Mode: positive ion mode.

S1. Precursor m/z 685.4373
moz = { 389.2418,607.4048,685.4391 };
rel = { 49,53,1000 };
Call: Likely Tris(2,4-di-tert-butylphenyl)phosphate, CC(C)(C)c1ccc(OP(=O)(Oc2ccc(C(C)(C)C)cc2C(C)(C)C)Oc2ccc(C(C)(C)C)cc2C(C)(C)C)c(C(C)(C)C)c1 (C42H63O4P, [M+Na]+). Class: Organic phosphoric acids and derivatives. Another ion of the same compound would help confirm this. Eluted at 11.2 min.

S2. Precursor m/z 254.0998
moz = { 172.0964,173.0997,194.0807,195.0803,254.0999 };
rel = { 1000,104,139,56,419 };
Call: Ion C10H17NNaO5+, likely [M+Na]+ of C10H17NO5; structure open. Class: Carboxylic acids and derivatives. Eluted at 9.0 min.
Annotated peaks: 172.0964 C8H14NO3+ loss of C2H3NaO2; 194.0807 C10H12NO3+ loss of H5NaO2; 254.0999 C10H17NNaO5+ (precursor)
Possible structures for C10H17NO5 [M+Na]+ (probability): 0.23 2-[acetyl(2-acetyloxyethyl)amino]ethyl acetate, CC(=O)OCCN(CCOC(C)=O)C(C)=O; 0.07 CC(=O)OC1CN2CCC(O)C2C(O)C1O; 0.05 (2-acetamido-3-acetyloxy-2-methylpropyl) acetate, CC(=O)NC(C)(COC(C)=O)COC(C)=O; 0.04 CC(=O)OC1CCN2CC(O)C(O)C(O)C12; 0.61 none of these

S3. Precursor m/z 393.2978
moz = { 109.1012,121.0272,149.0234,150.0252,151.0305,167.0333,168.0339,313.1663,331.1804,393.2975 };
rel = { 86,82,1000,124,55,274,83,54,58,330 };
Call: Ion C22H42NaO4+, likely [M+Na]+ of C22H42O4; structure open. Eluted at 10.0 min.

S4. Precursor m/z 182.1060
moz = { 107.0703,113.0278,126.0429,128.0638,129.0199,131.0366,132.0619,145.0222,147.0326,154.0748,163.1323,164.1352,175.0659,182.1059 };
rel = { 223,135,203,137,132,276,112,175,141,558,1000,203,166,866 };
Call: Precursor loses C2H4 to 154.0748, C4H8 to 126.0429. Eluted at 2.7 min.

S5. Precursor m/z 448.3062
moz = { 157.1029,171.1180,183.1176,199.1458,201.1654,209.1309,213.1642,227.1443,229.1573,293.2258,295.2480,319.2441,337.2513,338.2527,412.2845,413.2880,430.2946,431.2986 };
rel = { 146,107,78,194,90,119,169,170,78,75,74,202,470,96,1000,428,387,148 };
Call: Ion formula C26H42NO5+; adduct and structure open. This scan alone may not settle the call. Eluted at 3.0 min.
Annotated peaks: 183.1176 C14H15+; 213.1642 C16H21+; 227.1443 C16H19O+; 229.1573 C16H21O+; 337.2513 C24H33O+; 412.2845 C26H38NO3+ loss of 2 H2O; 430.2946 C26H40NO4+ loss of H2O

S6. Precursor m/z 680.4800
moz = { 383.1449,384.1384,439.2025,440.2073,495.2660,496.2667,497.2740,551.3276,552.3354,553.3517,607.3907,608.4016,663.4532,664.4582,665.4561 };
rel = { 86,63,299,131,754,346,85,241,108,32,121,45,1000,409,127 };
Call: Likely Tris(2,4-di-tert-butylphenyl)phosphate, CC(C)(C)c1ccc(OP(=O)(Oc2ccc(C(C)(C)C)cc2C(C)(C)C)Oc2ccc(C(C)(C)C)cc2C(C)(C)C)c(C(C)(C)C)c1 (C42H63O4P, [M+NH4]+). Class: Organic phosphoric acids and derivatives. Eluted at 11.3 min.
Annotated peaks: 384.1384 C21H23NO4P+; 439.2025 C26H32O4P+; 495.2660 C30H40O4P+; 551.3276 C34H48O4P+; 552.3354 C34H49O4P+•; 607.3907 C38H56O4P+ loss of C4H11N; 663.4532 C42H64O4P+ loss of NH3
Possible structures for C42H63O4P [M+NH4]+ (probability): 0.78 Tris(2,4-di-tert-butylphenyl)phosphate, CC(C)(C)c1ccc(OP(=O)(Oc2ccc(C(C)(C)C)cc2C(C)(C)C)Oc2ccc(C(C)(C)C)cc2C(C)(C)C)c(C(C)(C)C)c1; 0.22 none of these

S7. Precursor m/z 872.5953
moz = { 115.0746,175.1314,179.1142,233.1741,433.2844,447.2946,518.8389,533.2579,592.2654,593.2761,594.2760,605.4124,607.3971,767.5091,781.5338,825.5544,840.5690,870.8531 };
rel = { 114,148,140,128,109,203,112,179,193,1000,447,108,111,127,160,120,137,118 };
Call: Precursor loses CH4O to 840.5690, C3H9NO2 to 781.5338. Eluted at 12.1 min.

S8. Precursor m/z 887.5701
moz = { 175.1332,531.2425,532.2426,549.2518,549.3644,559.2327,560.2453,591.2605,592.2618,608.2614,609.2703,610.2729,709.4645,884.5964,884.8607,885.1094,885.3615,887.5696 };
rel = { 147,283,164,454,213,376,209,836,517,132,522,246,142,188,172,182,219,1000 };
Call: Ion formula probably C55H75N4O6+. Class: Tetrapyrroles and derivatives. Eluted at 11.4 min.
Annotated peaks: 175.1332 C9H19O3+; 531.2425 C35H33NO4+•; 532.2426 C30H34N3O6+; 549.2518 C33H33N4O4+; 549.3644 C29H49N4O6+; 559.2327 C34H31N4O4+; 560.2453 C36H34NO5+; 591.2605 C35H35N4O5+; 608.2614 C35H36N4O6+•; 609.2703 C35H37N4O6+; 887.5696 C55H75N4O6+ (precursor)
Possible structures for C55H74N4O6 [M+H]+ (probability): 0.23 Bacteriochlorophyll B, CC=C1c2cc3[nH]c4c(c3C)C(=O)C(C(=O)OC)c4c3nc(cc4[nH]c(cc(n2)C1C)c(C(C)=O)c4C)C(C)C3CCC(=O)OCC=C(C)CCCC(C)CCCC(C)CCCC(C)C; 0.04 C=Cc1c(=CO)c2cc3nc(c4c5nc(cc6[nH]c(cc1[nH]2)c(C)c6CC)=C(C)C5=C(O)C4C(=O)OC)C(CCC(=O)OCC=C(C)CCCC(C)CCCC(C)CCCC(C)C)C3C; 0.04 C=Cc1c2[nH]c(c1C)C=C1NC(=C3c4[nH]c(c(C)c4C(=O)C3C(=O)OC)C=c3[nH]c(c(C=O)c3CC)=C2)C(CCC(=O)OCC=C(C)CCCC(C)CCCC(C)CCCC(C)C)C1C; 0.69 none of these

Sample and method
Instrument: maXis
Run type: blank
Study: Cyanobacteria Plate 32 33 34
